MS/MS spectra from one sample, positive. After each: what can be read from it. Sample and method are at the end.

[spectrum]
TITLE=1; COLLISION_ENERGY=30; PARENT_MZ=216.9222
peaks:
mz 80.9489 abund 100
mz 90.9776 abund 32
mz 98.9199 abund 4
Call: Reads as salt cluster ion (C2O2ClF3Na3+). Retention 1.2 min.

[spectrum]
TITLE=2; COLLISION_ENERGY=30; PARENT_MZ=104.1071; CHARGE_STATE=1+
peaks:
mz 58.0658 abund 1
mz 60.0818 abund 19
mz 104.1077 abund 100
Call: Best ion formula, uncertain: C5H14NO+. May be an in-source fragment. Retention 1.2 min.
Annotated peaks: 58.0658 C3H8N+ (loss of C2H6O) | 60.0818 C3H10N+ (loss of C2H4O) | 104.1077 precursor

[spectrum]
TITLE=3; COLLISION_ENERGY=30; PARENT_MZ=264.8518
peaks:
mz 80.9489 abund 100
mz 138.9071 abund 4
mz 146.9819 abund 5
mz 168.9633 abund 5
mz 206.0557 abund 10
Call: Reads as inorganic or metal-containing ion. Retention 1.2 min.

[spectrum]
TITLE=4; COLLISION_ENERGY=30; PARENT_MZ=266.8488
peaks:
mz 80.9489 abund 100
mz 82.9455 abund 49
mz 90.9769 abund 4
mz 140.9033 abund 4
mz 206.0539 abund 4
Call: Reads as inorganic or metal-containing ion. Retention 1.2 min.

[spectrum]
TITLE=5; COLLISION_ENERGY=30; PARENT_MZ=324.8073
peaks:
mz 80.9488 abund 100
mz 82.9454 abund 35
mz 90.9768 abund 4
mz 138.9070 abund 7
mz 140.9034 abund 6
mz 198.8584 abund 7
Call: Reads as inorganic or metal-containing ion. Retention 1.2 min.

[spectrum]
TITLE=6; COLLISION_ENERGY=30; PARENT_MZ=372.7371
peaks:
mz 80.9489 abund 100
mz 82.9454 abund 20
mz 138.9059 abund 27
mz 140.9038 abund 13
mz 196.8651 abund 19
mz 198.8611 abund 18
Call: Reads as inorganic or metal-containing ion. Retention 1.2 min.

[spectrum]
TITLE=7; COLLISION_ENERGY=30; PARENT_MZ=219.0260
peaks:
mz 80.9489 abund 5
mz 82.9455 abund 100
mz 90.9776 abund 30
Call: Reads as inorganic or metal-containing ion. A better scan would help confirm this. Retention 1.2 min.

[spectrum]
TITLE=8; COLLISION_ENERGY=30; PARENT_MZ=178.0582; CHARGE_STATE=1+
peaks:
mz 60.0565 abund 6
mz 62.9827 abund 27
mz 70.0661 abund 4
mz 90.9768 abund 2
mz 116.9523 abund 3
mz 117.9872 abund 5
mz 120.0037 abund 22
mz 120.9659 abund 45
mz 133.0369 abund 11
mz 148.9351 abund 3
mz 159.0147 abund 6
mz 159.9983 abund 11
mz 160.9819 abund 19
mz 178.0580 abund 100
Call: Ion formula C6H9N3NaO2+; adduct and structure open. Retention 1.2 min.

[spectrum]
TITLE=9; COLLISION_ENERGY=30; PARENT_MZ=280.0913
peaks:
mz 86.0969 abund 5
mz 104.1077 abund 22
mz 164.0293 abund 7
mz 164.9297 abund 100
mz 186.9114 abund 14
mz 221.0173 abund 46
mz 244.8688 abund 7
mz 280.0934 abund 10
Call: Ion formula C8H20NNaO6P+; adduct and structure open. Some main peaks are unassigned, so the spectrum may be mixed. Retention 1.2 min.

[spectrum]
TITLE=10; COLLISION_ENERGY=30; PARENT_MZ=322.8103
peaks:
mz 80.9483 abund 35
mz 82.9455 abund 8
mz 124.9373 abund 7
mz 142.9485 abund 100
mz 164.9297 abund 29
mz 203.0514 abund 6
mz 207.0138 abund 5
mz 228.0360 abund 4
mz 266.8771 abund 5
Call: Reads as inorganic or metal-containing ion. Retention 1.2 min.

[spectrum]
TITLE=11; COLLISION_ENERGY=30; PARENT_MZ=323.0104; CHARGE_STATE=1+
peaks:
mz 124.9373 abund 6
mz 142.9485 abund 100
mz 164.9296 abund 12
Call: Reads as inorganic or metal-containing ion. Retention 1.2 min.

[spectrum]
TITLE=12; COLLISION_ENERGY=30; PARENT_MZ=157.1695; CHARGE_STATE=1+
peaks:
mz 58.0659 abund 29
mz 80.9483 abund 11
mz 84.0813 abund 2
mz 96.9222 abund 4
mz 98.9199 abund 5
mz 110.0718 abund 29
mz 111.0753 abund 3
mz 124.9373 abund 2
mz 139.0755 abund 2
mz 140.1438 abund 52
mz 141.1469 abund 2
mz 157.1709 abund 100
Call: Best ion formula, uncertain: C9H21N2+. This spectrum alone may not be enough to confirm it. Retention 1.2 min.
Chance of each structure for C9H20N2 [M+H]+: 4-Amino-2,2,6,6-tetramethylpyridine, CC1(C)CC(N)CC(C)(C)N1 (38%) | none of these (62%)
Annotated peaks: 58.0659 C3H8N+ (loss of C6H13N) | 84.0813 C5H10N+ (loss of C4H11N) | 140.1438 C9H18N+ (loss of NH3) | 157.1709 precursor

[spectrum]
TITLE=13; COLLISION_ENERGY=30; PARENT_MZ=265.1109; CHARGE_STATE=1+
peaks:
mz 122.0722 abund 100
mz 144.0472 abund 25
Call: Likely Thiamine, Cc1ncc(C[n+]2csc(CCO)c2C)c(N)n1 (C12H17N4OS, [M]+). Likely class: Diazines. Retention 1.2 min.
Chance of each structure for C12H17N4OS [M]+: Thiamine, Cc1ncc(C[n+]2csc(CCO)c2C)c(N)n1 (87%) | none of these (13%)
Annotated peaks: 122.0722 C6H8N3+

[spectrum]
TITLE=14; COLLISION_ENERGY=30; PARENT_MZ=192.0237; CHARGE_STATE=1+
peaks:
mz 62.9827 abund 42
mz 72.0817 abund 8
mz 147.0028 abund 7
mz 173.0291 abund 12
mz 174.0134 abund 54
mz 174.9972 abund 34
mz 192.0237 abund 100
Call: Neutral losses: NH3 to 174.9972, H2O to 174.0134, CH3NO to 147.0028, C5H7NO3 to 62.9827. Formula: undetermined. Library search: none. Retention 1.3 min.

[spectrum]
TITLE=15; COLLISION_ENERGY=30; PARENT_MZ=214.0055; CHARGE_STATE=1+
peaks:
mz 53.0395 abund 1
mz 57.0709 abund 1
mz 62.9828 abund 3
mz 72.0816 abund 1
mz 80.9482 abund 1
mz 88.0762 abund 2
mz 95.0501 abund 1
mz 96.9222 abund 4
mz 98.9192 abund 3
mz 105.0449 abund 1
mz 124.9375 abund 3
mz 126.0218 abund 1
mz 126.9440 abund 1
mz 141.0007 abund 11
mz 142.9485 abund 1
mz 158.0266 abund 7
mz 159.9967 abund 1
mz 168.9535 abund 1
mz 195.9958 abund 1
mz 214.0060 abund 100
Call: Neutral losses: H2O to 195.9958. Formula: undetermined. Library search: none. Retention 1.3 min.

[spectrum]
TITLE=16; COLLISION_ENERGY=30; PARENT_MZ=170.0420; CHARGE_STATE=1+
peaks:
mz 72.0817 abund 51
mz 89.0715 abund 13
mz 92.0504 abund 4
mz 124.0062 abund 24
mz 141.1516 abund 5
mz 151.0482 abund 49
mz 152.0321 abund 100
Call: Likely glutamic acid, NC(CCC(=O)O)C(=O)O (C5H9NO4, [M+Na]+). Retention 1.3 min.

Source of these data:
Sample origin: Homo sapiens
Mass spectrometer: Agilent 6545 QTOF
Material: breast cancer cells
Extract: 80% methanol
Strain: MDA-MB-231
Genotype: KDM2B knockdown (shKDM2B)
This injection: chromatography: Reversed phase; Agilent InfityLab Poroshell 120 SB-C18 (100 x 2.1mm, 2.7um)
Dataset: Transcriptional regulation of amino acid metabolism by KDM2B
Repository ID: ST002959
